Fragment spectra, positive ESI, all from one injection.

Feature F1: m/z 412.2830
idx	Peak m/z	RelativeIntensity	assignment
1	143.0854	92	C11H11+
2	170.1173	172	C9H16NO2+
3	182.1174	725	C10H16NO2+
4	196.0965	105	C10H14NO3+
5	213.1636	151	C16H21+
6	214.1071	999
7	225.1636	105	C17H21+
8	231.1741	94	C16H23O+
9	394.2733	266	C26H36NO2+
10	412.2837	564	C26H38NO3+ precursor
Call: The ion is C26H38NO3+. Class: Prenol lipids. Confidence 0.99. Eluted at 9.9 min.

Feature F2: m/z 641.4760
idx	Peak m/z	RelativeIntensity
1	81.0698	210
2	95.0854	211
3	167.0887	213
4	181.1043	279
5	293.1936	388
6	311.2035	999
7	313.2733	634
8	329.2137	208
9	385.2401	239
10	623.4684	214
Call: Tentative composition C40H65O6+. A better scan would help confirm this. Eluted at 9.9 min.

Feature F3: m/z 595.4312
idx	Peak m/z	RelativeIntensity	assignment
1	81.0698	61	C6H9+
2	95.0855	61	C7H11+
3	107.0855	40	C8H11+
4	194.1172	53
5	277.2157	72	C18H29O2+
6	315.1926	780	C18H28NaO3+
7	316.1958	69
8	317.2089	64	C18H30NaO3+
9	523.3748	91	C32H52NaO4+
10	595.4331	999	C36H60NaO5+ precursor
Call: Tentative composition C36H60NaO5+. Another ion of the same compound would help confirm this. Confidence 0.61. Eluted at 9.9 min.

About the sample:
Source: Alternaria
Acquired on: Q Exactive
Preparation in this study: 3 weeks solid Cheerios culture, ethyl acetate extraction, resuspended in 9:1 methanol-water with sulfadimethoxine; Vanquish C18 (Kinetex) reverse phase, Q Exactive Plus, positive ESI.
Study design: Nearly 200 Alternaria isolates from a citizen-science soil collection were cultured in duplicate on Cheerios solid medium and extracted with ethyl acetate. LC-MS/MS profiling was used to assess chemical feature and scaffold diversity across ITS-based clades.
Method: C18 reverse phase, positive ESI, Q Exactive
Material: fungal culture extract
Time: 3 weeks
Extract: ethyl acetate
Data set: Chemical and Genetic Fungal Diversity
